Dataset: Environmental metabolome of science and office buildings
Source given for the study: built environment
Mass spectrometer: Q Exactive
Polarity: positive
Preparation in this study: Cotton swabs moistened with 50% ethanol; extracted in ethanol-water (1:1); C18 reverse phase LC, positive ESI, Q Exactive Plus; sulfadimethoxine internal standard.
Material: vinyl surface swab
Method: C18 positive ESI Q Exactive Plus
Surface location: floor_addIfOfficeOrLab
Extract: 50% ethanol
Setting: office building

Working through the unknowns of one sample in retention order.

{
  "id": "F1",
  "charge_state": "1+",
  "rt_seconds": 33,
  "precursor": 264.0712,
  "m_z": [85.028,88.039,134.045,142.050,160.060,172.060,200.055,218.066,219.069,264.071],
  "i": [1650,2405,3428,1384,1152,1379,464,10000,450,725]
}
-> Tentatively 2-[bis(carboxymethyl)amino]pentanedioic acid, O=C(O)CCC(C(=O)O)N(CC(=O)O)CC(=O)O (C9H13NO8, [M+H]+). Class: Carboxylic acids and derivatives.
Peak formulas, by exact mass: 85.028 = C4H5O2+; 88.039 = C3H6NO2+; 134.045 = C4H8NO4+; 142.050 = C6H8NO3+; 160.060 = C6H10NO4+; 172.060 = C7H10NO4+ (loss of C2H4O4); 200.055 = C8H10NO5+ (loss of CH2O2 + H2O); 218.066 = C8H12NO6+ (loss of CH2O2); 264.071 = C9H14NO8+ precursor
Possible structures for C9H13NO8 [M+H]+ (probability): 2-[bis(carboxymethyl)amino]pentanedioic acid, O=C(O)CCC(C(=O)O)N(CC(=O)O)CC(=O)O 0.53; 2-[bis(formyloxymethyl)amino]pentanedioic acid, O=COCN(COC=O)C(CCC(=O)O)C(=O)O 0.05; none of these 0.42

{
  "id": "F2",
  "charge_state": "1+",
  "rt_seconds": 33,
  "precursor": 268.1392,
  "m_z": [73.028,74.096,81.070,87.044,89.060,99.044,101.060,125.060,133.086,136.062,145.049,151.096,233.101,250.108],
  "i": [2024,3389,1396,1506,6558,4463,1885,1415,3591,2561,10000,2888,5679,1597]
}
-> Best ion formula, uncertain: C10H22NO7+. This scan alone may not settle the call.
Peak formulas, by exact mass: 73.028 = C3H5O2+; 74.096 = C4H12N+; 81.070 = C6H9+; 87.044 = C4H7O2+; 89.060 = C4H9O2+; 99.044 = C5H7O2+; 101.060 = C5H9O2+; 125.060 = C7H9O2+; 133.086 = C6H13O3+; 145.049 = C6H9O4+; 151.096 = C6H15O4+; 233.101 = C10H17O6+ (loss of H2O + NH3)

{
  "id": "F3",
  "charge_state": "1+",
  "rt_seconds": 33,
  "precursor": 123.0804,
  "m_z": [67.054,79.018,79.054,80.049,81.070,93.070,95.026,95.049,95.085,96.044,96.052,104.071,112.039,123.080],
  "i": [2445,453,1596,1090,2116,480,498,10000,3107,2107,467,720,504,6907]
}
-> C8H11O+; most likely C8H10O as [M+H]+. No structure assigned.
Peak formulas, by exact mass: 67.054 = C5H7+ (loss of C3H4O); 79.018 = C5H3O+ (loss of C3H8); 79.054 = C6H7+ (loss of C2H4O); 81.070 = C6H9+ (loss of C2H2O); 93.070 = C7H9+ (loss of CH2O); 95.049 = C6H7O+ (loss of C2H4); 95.085 = C7H11+ (loss of CO); 123.080 = C8H11O+ precursor
Possible structures for C8H10O [M+H]+ (probability): 4-Ethylphenol, CCc1ccc(O)cc1 0.06; 2-Phenylethanol, OCCc1ccccc1 0.03; 2-Ethylphenol, CCc1ccccc1O 0.03; none of these 0.88

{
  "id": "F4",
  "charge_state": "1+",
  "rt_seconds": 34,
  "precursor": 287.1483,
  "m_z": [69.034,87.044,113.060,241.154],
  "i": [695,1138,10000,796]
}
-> [M+H]+ of C14H22O6; a weak lead is C=C(C)C(=O)OCCOCCOCCOC(=O)C(=C)C or something close to it.
Peak formulas, by exact mass: 69.034 = C4H5O+; 87.044 = C4H7O2+; 113.060 = C6H9O2+
Possible structures for C14H22O6 [M+H]+ (probability): C=C(C)C(=O)OCCOCCOCCOC(=O)C(=C)C 0.38; none of these 0.62

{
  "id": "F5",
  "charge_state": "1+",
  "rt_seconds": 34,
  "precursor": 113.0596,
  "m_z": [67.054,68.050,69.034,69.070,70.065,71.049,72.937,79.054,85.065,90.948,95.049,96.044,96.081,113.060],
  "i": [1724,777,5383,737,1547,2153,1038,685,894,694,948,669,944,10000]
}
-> Neutral losses: H2O to 95.049, CO to 85.065, C2H2O to 71.049, CH2O2 to 67.054. Small ions: 95.049 C6H7O+, 85.065 C5H9O+, 79.054 C6H7+, 71.049 C4H7O+, 69.070 C5H9+, 69.034 C4H5O+, 68.050 C4H6N+, 67.054 C5H7+.

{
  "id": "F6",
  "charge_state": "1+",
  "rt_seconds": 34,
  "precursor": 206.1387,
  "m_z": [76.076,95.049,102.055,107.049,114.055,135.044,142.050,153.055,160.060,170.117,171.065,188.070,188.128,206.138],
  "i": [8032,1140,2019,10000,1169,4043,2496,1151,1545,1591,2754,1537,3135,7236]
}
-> [M+H]+ of C9H19NO4; a weak lead is Dexpanthenol, CC(C)(CO)C(O)C(=O)NCCCO or something close to it.
Peak formulas, by exact mass: 76.076 = C3H10NO+; 95.049 = C6H7O+; 102.055 = C4H8NO2+; 107.049 = C7H7O+ (loss of C2H13NO3); 170.117 = C9H16NO2+ (loss of 2 H2O); 188.128 = C9H18NO3+ (loss of H2O); 206.138 = C9H20NO4+ precursor
Possible structures for C9H19NO4 [M+H]+ (probability): Dexpanthenol, CC(C)(CO)C(O)C(=O)NCCCO 0.24; none of these 0.76

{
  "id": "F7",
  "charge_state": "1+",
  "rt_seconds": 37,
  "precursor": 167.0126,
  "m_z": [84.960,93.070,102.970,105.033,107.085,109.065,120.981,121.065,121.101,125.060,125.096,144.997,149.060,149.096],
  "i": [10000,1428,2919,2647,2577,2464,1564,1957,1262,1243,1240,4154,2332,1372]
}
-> Reads as inorganic or metal-containing ion. This scan alone may not settle the call.

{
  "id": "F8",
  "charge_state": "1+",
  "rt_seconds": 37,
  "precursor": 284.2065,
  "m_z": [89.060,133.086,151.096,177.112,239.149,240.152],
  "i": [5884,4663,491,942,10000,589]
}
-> Tentatively 3,6,9,12,15-Pentaoxaheptadecan-1-ol, CCOCCOCCOCCOCCOCCO (C12H26O6, [M+NH4]+). Class: Organooxygen compounds.
Peak formulas, by exact mass: 89.060 = C4H9O2+; 133.086 = C6H13O3+; 151.096 = C6H15O4+; 239.149 = C10H23O6+ (loss of C2H7N)
Possible structures for C12H26O6 [M+NH4]+ (probability): 3,6,9,12,15-Pentaoxaheptadecan-1-ol, CCOCCOCCOCCOCCOCCO 0.55; none of these 0.45
